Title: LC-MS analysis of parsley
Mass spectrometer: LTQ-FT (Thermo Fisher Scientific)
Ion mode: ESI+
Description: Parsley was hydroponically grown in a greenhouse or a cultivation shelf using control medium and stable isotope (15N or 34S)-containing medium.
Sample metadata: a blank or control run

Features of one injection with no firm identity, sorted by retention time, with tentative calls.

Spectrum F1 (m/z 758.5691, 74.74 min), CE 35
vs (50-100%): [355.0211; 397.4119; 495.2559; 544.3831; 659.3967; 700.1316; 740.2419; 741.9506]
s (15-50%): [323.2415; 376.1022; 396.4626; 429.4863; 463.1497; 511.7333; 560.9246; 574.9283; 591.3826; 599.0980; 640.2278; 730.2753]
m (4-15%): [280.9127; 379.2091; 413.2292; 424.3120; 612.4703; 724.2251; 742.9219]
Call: Best ion formula, uncertain: C42H81NO8P+. Much of the strong signal is not assigned to this ion.

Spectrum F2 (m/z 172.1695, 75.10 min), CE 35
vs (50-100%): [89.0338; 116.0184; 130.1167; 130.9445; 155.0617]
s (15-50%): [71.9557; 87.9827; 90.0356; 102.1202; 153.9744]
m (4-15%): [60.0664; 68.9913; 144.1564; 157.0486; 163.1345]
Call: Best ion formula, uncertain: C10H22NO+. Much of the strong signal is not assigned to this ion.

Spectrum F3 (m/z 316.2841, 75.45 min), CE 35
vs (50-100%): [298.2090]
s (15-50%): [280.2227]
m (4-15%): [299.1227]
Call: Best ion formula, uncertain: C18H38NO3+. Much of the strong signal is not assigned to this ion.

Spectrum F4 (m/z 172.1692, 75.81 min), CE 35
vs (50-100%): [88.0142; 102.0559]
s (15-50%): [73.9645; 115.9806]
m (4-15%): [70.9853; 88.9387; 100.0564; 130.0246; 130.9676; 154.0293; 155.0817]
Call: Best ion formula, uncertain: C10H22NO+. Much of the strong signal is not assigned to this ion.

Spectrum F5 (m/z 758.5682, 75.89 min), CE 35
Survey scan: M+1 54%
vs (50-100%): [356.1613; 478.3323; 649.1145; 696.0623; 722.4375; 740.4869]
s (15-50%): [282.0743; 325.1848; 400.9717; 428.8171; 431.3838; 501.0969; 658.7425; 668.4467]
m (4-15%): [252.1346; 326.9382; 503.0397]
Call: Best ion formula, uncertain: C42H81NO8P+. Much of the strong signal is not assigned to this ion.

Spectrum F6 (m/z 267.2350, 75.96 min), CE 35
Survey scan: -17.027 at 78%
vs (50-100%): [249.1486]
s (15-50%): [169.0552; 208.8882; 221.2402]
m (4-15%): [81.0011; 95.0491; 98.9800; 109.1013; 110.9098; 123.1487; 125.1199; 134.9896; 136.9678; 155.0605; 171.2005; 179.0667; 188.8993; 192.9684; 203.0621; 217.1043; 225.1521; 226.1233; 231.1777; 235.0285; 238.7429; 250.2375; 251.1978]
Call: Unknown.

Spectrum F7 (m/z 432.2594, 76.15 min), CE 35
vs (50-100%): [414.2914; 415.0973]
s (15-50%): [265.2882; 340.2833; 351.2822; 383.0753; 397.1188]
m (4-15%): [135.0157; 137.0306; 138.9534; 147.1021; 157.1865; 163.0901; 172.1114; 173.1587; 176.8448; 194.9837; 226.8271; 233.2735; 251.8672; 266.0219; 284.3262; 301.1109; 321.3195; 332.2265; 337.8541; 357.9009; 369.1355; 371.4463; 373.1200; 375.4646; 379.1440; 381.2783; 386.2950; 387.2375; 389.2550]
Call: Mass differences fit CH3NO to 387.2375.

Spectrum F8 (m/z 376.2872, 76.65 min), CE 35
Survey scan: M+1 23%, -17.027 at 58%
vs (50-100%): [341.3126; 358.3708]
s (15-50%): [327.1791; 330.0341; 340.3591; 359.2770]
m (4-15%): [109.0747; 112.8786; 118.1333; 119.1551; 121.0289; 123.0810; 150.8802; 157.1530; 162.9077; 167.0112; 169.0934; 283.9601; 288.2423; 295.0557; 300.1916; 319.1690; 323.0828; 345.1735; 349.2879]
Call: Unassigned.

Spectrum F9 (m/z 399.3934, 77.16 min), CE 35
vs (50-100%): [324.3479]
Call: Best ion formula, uncertain: C24H51N2O2+. A better scan would help confirm this.

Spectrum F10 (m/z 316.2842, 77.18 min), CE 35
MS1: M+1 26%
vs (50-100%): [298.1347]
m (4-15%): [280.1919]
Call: Best ion formula, uncertain: C18H38NO3+. A better scan would help confirm this. Much of the strong signal is not assigned to this ion.

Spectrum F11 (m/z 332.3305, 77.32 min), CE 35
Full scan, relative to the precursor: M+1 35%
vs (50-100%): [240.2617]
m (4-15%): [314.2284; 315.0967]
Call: Best ion formula, uncertain: C23H42N+. Much of the strong signal is not assigned to this ion.

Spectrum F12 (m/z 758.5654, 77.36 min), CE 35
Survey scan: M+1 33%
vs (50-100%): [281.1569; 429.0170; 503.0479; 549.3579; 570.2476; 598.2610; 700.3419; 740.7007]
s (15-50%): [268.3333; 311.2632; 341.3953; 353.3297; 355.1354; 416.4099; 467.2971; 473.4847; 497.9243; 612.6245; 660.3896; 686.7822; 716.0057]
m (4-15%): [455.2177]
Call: Best ion formula, uncertain: C42H81NO8P+. A better scan would help confirm this. Much of the strong signal is not assigned to this ion.

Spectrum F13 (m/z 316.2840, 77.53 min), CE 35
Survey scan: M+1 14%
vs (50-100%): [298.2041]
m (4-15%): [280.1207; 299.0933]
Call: Best ion formula, uncertain: C18H38NO3+. Much of the strong signal is not assigned to this ion.

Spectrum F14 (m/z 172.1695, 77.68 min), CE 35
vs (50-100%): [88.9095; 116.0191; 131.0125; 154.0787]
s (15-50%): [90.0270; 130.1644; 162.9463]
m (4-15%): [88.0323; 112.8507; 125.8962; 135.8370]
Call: Best ion formula, uncertain: C10H22NO+. Much of the strong signal is not assigned to this ion.

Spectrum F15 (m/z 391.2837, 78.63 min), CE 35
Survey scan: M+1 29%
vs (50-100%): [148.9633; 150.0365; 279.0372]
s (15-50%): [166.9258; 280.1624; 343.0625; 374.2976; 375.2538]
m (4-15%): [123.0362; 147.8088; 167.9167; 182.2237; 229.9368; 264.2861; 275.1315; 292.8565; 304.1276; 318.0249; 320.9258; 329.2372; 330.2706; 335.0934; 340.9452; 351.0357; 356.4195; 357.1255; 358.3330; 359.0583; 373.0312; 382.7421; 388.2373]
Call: Best ion formula, uncertain: C24H39O4+. A better scan would help confirm this. Much of the strong signal is not assigned to this ion.

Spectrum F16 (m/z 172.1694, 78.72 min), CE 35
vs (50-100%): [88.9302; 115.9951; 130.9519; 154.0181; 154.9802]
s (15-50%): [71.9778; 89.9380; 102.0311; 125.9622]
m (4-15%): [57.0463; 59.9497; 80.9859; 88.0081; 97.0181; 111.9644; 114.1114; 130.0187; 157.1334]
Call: Best ion formula, uncertain: C10H22NO+. Much of the strong signal is not assigned to this ion.
